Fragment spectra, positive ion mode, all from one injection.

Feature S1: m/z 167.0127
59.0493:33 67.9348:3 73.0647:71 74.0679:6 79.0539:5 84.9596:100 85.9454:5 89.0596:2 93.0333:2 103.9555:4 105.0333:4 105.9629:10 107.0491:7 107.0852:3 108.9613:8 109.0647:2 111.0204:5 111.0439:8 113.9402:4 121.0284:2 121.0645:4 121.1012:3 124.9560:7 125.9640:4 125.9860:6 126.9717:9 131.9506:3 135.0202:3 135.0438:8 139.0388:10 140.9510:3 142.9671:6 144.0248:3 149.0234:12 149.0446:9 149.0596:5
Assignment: Small ions: 59.0493 C3H7O+. RT = 3.2 min

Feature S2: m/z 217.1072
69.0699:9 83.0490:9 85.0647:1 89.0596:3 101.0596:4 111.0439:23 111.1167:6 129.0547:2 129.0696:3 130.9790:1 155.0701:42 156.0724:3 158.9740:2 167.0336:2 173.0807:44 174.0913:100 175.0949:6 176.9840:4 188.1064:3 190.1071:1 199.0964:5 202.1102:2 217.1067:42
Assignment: Ion formula C10H17O5+; adduct and structure open. A better scan would help confirm this. Confidence 0.97. RT = 3.1 min.
Peak assignments: m/z 217.1067 C10H17O5+ (precursor); m/z 199.0964 C10H15O4+ (loss of H2O); m/z 173.0807 C8H13O4+ (loss of C2H4O); m/z 155.0701 C8H11O3+ (loss of C2H6O2); m/z 111.1167 C8H15+; m/z 111.0439 C6H7O2+; m/z 101.0596 C5H9O2+; m/z 83.0490 C5H7O+; m/z 69.0699 C5H9+

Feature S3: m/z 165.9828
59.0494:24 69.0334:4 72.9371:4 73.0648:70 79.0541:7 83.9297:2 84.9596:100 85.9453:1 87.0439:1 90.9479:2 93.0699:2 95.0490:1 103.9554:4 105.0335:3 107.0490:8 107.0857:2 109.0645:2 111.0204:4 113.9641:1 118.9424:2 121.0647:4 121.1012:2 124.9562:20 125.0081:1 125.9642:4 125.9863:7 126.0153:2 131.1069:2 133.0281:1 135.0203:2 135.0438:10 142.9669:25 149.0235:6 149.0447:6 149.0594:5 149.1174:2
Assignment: Likely inorganic or metal-containing ion. Confidence 0.80. RT = 3.0 min

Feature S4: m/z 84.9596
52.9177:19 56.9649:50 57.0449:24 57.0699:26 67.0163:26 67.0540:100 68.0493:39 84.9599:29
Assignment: Precursor loses CO to 56.9649. RT = 3.1 min

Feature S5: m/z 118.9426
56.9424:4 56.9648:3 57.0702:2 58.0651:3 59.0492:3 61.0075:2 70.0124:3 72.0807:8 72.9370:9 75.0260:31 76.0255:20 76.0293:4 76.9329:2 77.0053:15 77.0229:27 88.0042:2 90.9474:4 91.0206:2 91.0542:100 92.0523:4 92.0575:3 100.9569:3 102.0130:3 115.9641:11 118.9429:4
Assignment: No annotation. RT = 3.1 min

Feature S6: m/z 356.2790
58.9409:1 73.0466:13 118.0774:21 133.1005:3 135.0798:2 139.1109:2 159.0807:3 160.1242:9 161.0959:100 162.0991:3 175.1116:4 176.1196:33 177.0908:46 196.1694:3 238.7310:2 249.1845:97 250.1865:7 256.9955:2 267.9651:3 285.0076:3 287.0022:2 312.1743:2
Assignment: [M+NH4]+ of C20H34O4; best candidate, uncertain: 1,4-bis(2-tert-butylperoxypropan-2-yl)benzene, CC(C)(C)OOC(C)(C)c1ccc(C(C)(C)OOC(C)(C)C)cc1. Confidence 0.57. RT = 3.2 min.
Possible structures for C20H34O4 [M+NH4]+ (probability): 1,4-bis(2-tert-butylperoxypropan-2-yl)benzene, CC(C)(C)OOC(C)(C)c1ccc(C(C)(C)OOC(C)(C)C)cc1, p=57%; other, p=43%
Peak assignments: m/z 177.0908 C11H13O2+; m/z 176.1196 C12H16O+•; m/z 175.1116 C12H15O+; m/z 161.0959 C11H13O+; m/z 118.0774 C9H10+•

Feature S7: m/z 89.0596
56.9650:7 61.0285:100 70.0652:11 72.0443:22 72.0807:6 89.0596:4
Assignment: Precursor loses C2H4 to 61.0285. Small ions: 61.0285 C2H5O2+. RT = 3.2 min

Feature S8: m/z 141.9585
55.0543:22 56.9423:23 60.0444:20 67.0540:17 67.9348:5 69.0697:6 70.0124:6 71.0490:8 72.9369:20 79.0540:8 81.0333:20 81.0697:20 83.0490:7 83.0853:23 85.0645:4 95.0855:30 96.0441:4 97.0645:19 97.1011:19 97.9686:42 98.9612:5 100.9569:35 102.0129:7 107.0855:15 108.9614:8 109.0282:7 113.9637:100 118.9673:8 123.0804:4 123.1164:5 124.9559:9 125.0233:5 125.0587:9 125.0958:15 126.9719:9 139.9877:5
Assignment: Reads as iron adduct ion (FeC3H4NO2+). Confidence 0.97. RT = 3.1 min

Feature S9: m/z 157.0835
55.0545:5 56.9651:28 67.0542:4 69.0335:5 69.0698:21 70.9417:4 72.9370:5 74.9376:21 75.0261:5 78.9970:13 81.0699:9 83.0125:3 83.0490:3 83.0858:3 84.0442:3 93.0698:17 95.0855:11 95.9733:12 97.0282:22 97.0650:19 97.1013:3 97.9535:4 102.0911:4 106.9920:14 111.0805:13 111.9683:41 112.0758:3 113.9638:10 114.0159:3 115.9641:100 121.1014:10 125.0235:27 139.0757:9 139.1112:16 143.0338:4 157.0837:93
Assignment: Tentative composition C6H14NaO3+. A better scan would help confirm this. Some main peaks are unassigned, so the spectrum may be mixed. RT = 3.0 min

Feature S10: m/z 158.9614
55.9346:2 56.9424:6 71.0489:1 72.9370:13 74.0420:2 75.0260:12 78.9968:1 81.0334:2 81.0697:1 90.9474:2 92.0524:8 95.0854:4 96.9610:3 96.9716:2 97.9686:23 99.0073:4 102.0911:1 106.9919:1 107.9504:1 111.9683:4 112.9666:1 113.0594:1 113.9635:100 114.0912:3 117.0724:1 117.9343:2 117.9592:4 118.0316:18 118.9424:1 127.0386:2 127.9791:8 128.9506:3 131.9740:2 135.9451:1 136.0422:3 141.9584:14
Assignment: Likely inorganic or metal-containing ion. Confidence 0.80. RT = 3.1 min

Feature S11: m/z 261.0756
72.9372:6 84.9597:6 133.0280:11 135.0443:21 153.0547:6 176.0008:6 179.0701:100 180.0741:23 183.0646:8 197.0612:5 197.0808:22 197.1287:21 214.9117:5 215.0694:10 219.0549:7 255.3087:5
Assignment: Tentative composition C14H13O5+. Confidence 0.81. RT = 3.0 min.
Peak assignments: m/z 215.0694 C13H11O3+ (loss of CH2O2); m/z 179.0701 C10H11O3+ (loss of C4H2O2); m/z 153.0547 C8H9O3+; m/z 135.0443 C8H7O2+; m/z 133.0280 C8H5O2+

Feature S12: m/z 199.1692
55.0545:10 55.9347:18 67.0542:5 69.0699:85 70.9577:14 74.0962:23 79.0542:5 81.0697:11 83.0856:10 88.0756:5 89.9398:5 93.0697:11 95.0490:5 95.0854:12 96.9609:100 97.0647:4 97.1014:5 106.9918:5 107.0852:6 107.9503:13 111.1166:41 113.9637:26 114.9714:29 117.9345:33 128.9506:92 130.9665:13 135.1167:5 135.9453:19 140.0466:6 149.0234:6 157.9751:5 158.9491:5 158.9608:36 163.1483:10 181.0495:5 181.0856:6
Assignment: C12H23O2+; most likely C12H22O2 as [M+H]+. No structure assigned. Some main peaks are unassigned, so the spectrum may be mixed. RT = 3.2 min

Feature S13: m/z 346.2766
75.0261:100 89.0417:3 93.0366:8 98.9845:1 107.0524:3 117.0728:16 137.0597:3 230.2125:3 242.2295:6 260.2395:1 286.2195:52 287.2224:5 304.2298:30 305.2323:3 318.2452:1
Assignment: Precursor loses C3H6 to 304.2298. Formula candidates: C19H40NO2S+ (80% of fragment height). RT = 3.2 min

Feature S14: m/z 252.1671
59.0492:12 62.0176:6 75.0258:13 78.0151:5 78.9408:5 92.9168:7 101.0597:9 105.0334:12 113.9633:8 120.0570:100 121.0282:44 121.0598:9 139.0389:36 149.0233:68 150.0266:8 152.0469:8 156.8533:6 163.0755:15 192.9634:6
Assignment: Small ions: 101.0597 C5H9O2+, 59.0492 C3H7O+. RT = 3.2 min

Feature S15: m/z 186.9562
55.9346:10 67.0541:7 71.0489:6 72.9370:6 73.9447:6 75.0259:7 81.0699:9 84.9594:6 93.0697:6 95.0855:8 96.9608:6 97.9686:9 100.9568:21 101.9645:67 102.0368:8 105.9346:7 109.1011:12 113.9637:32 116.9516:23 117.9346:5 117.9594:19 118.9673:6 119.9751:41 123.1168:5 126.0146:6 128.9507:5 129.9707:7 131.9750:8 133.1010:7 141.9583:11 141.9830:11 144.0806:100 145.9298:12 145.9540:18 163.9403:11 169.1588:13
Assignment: Likely inorganic or metal-containing ion. Confidence 0.80. RT = 3.0 min

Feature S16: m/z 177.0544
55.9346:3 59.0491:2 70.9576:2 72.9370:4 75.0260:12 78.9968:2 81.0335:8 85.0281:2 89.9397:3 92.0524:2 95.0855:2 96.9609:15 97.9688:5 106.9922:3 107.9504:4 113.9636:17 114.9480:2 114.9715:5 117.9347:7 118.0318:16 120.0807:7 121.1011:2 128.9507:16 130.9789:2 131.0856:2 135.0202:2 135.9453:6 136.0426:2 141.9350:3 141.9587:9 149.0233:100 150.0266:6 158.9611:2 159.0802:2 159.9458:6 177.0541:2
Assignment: Tentative composition C10H9O3+. May be an in-source fragment. Confidence 0.78. RT = 3.1 min.
Peak assignments: m/z 177.0541 C10H9O3+ (precursor); m/z 149.0233 C8H5O3+ (loss of C2H4); m/z 81.0335 C5H5O+ (loss of C5H4O2)

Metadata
The study covers: Aspergillaceae sp., Meruliaceae sp.
Acquired on: Q Exactive Plus
Sample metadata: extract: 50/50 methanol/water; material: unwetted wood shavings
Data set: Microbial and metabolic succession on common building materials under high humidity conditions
